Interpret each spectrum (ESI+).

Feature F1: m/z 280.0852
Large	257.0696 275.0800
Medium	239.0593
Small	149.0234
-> Likely metal adduct ion. Confidence 0.57. Eluted at 2.6 min.

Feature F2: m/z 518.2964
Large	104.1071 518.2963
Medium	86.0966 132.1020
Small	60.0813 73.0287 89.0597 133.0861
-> Tentative composition C26H40N5O6+. A better scan would help confirm this. Confidence 0.67. Eluted at 2.6 min.
Peak formulas, by exact mass: 518.2963 = C26H40N5O6+ (precursor); 132.1020 = C6H14NO2+; 104.1071 = C5H14NO+; 86.0966 = C5H12N+; 73.0287 = C3H5O2+

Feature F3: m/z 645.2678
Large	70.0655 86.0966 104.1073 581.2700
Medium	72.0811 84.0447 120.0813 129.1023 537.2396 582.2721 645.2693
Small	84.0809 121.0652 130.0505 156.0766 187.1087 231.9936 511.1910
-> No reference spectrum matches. Tentative formulas, best first: C29H45N2O12S+ (score 0.13, explains 91%). Small ions: 156.0766 C6H10N3O2+, 130.0505 C5H8NO3+, 121.0652 C8H9O+, 120.0813 C8H10N+, 104.1073 C5H14NO+, 86.0966 C5H12N+, 84.0809 C5H10N+, 84.0447 C4H6NO+, 72.0811 C4H10N+, 70.0655 C4H8N+. Commonly read as 120.0813 (phenylalanine immonium), 104.1073 (choline), 86.0966 (leucine or isoleucine immonium), though other structures fit. Eluted at 2.5 min.

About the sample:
Source given for the study: environmental samples
Acquired on: Q Exactive
Preparation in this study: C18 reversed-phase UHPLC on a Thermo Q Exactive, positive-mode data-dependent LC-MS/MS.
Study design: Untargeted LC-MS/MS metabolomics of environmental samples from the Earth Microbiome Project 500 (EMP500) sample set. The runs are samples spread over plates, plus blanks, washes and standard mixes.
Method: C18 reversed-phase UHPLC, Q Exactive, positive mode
Dataset: EMP 500 Metabolomics
